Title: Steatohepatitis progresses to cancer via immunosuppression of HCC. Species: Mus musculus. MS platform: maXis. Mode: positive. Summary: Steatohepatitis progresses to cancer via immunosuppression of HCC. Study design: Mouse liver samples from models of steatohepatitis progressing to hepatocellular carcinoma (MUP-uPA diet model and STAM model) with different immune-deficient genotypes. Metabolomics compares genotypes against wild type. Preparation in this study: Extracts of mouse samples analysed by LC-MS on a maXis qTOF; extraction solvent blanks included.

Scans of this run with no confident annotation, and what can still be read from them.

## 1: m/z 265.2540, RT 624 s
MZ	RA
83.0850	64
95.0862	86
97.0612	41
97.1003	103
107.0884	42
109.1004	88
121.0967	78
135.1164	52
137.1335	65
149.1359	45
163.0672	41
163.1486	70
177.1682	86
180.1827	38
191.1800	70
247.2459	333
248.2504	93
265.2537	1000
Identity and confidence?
Composition C18H33O+; not identified further.

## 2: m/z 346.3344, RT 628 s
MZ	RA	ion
83.0846	152	C6H11+
85.1033	70
111.0812	90	C7H11O+
113.1248	75
125.0955	157	C8H13O+
125.1351	117
151.1504	73
157.0824	73
157.1191	73
236.1680	85
247.2434	117	C18H31+ (loss of C2H13NO3)
299.2781	110
311.2925	1000	C20H39O2+ (loss of H2O + NH3)
312.2469	90
312.3009	357
323.9451	70
324.2134	73
344.2218	75
Which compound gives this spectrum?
Ion formula probably C20H44NO3+. This ion alone may not settle the call. (p = 0.67)

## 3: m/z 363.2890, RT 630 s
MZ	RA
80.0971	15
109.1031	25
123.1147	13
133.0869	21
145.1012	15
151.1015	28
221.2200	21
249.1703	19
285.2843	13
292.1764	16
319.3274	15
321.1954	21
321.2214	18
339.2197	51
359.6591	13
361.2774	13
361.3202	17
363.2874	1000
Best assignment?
Ion formula probably C21H40NaO3+. This ion alone may not settle the call.

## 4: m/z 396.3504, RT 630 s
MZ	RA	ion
83.0835	23
86.0948	515
87.0853	30
126.1376	25
132.1025	1000	C6H14NO2+
134.1050	41
135.1144	25
199.0729	30
210.9876	30
239.1129	26
265.2548	35
350.3436	112	C23H44NO+ (loss of CH2O2)
351.3429	25
357.2819	35
377.3011	32
378.3345	61	C24H44NO2+ (loss of H2O)
394.3024	91
396.3492	609	C24H46NO3+ (precursor)
Best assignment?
Tentatively the lipid FA 18:1 amide of leucine (C24H45NO3, [M+H]+). A better scan would help confirm this. (p = 0.69)

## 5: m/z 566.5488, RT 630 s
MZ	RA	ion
85.0986	71
97.1018	54	C7H13+
107.0837	57
121.1024	112	C9H13+
135.1166	94	C10H15+
139.1114	119	C9H15O+
149.1324	77	C11H17+
247.2435	168	C18H31+
265.2542	1000	C18H33O+
266.2596	182
282.2795	247	C18H36NO+
283.2668	558
284.2678	191
300.2910	327	C18H38NO2+
529.5007	181
530.5088	64
547.5129	130
566.5519	752	C36H72NO3+ (precursor)
What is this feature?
Ion formula probably C36H72NO3+. A better scan would help confirm this. (p = 0.74).
Ranked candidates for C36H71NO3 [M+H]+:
- N-stearoyl-3-ketodihydrosphingosine, CCCCCCCCCCCCCCCCCC(=O)NC(CO)C(=O)CCCCCCCCCCCCCCC: 0.12
- something else: 0.88

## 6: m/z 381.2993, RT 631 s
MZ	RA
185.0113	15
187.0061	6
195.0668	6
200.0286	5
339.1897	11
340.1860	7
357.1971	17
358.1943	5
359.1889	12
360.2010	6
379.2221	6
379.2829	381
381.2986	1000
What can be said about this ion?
Composition C21H42NaO4+; not identified further. This ion alone may not settle the call.

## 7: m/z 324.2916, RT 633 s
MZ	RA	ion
85.1000	158	C6H13+
121.1027	171	C9H13+
125.0959	181	C8H13O+
135.1174	335	C10H15+
139.1112	181	C9H15O+
149.1300	166
153.1291	274	C10H17O+
157.1233	143	C9H17O2+
163.1466	158
171.1390	135	C10H19O2+
177.1659	189
181.1583	235	C12H21O+
199.1718	173
247.2451	395
265.2555	1000	C18H33O+ (loss of C2H5NO)
266.2572	283
283.2677	358
284.2701	229
Which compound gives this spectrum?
Ion formula probably C20H38NO2+. (p = 0.64)

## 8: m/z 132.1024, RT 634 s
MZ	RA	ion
86.0961	1000	C5H12N+ (loss of CH2O2)
101.0098	43
111.0186	28
132.1023	769	C6H14NO2+ (precursor)
What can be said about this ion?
Likely formula C6H13NO2 ([M+H]+, ion C6H14NO2+). Class: Carboxylic acids and derivatives. (p = 0.84).
Ranked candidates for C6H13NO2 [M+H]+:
- Isoleucine, CCC(C)C(N)C(=O)O: 0.27
- Leucine, CC(C)CC(N)C(=O)O: 0.06
- something else: 0.67

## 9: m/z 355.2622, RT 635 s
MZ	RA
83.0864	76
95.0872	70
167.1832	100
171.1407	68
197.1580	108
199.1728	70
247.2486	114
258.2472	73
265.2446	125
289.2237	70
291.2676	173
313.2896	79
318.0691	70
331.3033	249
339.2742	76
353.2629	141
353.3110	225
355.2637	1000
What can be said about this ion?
Ion formula probably C22H36NaO2+. This ion alone may not settle the call.

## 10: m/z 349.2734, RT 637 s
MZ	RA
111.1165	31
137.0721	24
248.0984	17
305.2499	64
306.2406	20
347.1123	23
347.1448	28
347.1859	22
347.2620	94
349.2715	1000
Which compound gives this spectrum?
Ion formula probably C22H37O3+. A better scan would help confirm this.

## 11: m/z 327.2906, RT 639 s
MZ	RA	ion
81.0685	214	C6H9+
83.0836	65
95.0834	88
107.0840	77
111.1140	77
120.0917	60
123.1169	56	C9H15+
125.0984	63
141.1292	294	C9H17O+
155.1140	61
225.1862	122	C14H25O2+
253.2557	238
263.2380	213	C18H31O+ (loss of C2H8O2)
281.2494	253	C18H33O2+ (loss of C2H6O)
284.2906	63
299.2596	1000	C18H35O3+ (loss of C2H4)
300.2661	379
311.2946	58
What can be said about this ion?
Ion formula probably C20H39O3+. (p = 0.78)

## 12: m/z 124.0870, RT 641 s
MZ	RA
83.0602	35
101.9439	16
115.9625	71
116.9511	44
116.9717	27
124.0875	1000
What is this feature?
Composition C6H10N3+; not identified further. A better scan would help confirm this.

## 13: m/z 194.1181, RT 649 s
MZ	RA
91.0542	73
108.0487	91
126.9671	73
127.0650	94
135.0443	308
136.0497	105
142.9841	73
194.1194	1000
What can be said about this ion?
Ion formula probably C11H16NO2+.

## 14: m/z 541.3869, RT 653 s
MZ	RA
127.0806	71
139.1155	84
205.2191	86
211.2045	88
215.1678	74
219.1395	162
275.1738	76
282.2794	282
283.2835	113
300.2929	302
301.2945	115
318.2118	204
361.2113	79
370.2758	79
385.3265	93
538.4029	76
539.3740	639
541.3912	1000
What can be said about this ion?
Ion formula probably C34H53O5+. A better scan would help confirm this.

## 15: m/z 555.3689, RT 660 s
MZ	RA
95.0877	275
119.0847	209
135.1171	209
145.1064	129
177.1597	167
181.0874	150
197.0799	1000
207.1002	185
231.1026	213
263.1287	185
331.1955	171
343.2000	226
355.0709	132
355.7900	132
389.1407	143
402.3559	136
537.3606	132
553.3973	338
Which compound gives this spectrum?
Ion formula probably C34H51O6+. A better scan would help confirm this.

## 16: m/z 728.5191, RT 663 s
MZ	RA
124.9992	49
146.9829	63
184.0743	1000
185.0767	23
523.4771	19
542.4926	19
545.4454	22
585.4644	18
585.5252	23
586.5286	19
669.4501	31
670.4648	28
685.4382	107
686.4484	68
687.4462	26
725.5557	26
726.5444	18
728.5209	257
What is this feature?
Ion formula probably C38H76NNaO8P+. Class: Glycerophospholipids. (p = 0.78)

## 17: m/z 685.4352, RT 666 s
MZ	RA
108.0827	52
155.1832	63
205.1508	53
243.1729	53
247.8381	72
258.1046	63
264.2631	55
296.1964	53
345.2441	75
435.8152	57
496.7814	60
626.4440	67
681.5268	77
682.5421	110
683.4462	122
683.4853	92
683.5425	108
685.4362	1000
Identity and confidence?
Ion formula probably C42H63NaO4P+. This ion alone may not settle the call.

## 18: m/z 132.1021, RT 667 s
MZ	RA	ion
78.0815	25
86.0957	689	C5H12N+ (loss of CH2O2)
88.0018	27
90.0008	22
103.0553	21
111.0207	21
113.9005	26
115.9630	27
117.9370	16
120.9665	14
123.0045	15
132.1021	1000	C6H14NO2+ (precursor)
Which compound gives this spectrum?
[M+H]+ of C6H13NO2; a weak lead is Leucine, CC(C)CC(N)C(=O)O or something close to it. Class: Carboxylic acids and derivatives. A better scan would help confirm this. (p = 0.60).
Ranked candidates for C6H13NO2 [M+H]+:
- Leucine, CC(C)CC(N)C(=O)O: 0.60
- Isoleucine, CCC(C)C(N)C(=O)O: 0.05
- something else: 0.35

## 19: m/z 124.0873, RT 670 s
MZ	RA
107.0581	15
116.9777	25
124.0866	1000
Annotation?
Composition C6H10N3+; not identified further. A better scan would help confirm this.

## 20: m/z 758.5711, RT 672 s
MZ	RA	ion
104.1072	19
124.9992	18
146.9848	93	C4H4O4P+
173.1323	19
184.0409	27
184.0754	1000
185.0761	44
298.2873	20
473.3797	21
557.8511	19
571.4686	22
572.4767	22
688.5467	19
696.4576	22
754.5547	57
755.5446	108
756.5584	96
758.5731	247	C42H81NO8P+ (precursor)
Identity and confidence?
Likely formula C42H80NO8P ([M+H]+, ion C42H81NO8P+). Class: Glycerophospholipids. (p = 0.99)

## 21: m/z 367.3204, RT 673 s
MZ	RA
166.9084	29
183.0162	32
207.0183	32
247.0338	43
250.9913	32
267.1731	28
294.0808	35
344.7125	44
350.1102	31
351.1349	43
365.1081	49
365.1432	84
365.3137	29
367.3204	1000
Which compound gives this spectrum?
Ion formula probably C21H44NaO3+. A better scan would help confirm this.

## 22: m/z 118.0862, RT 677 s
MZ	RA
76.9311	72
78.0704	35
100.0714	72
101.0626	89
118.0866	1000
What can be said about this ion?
Composition C5H12NO2+; not identified further.

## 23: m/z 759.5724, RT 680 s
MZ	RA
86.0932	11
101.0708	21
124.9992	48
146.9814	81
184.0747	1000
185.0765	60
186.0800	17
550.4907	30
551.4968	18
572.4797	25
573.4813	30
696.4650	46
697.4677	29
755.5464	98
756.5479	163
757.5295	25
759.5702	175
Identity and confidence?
Probably PC 34:2, C42H80NO8P, as [M+H]+. What was isolated is the M+1 isotope of that ion. (p = 0.79)

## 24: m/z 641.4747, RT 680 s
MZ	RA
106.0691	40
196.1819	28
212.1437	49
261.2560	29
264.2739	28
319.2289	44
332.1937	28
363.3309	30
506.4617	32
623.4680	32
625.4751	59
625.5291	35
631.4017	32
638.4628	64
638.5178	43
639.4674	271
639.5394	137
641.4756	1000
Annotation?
Ion formula probably C40H65O6+. A better scan would help confirm this.

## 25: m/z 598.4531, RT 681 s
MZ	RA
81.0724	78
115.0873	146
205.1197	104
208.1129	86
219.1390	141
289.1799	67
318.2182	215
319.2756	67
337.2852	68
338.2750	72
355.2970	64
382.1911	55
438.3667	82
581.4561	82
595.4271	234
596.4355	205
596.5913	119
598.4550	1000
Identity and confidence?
By mass alone: 115.0873 C5H11N2O+.
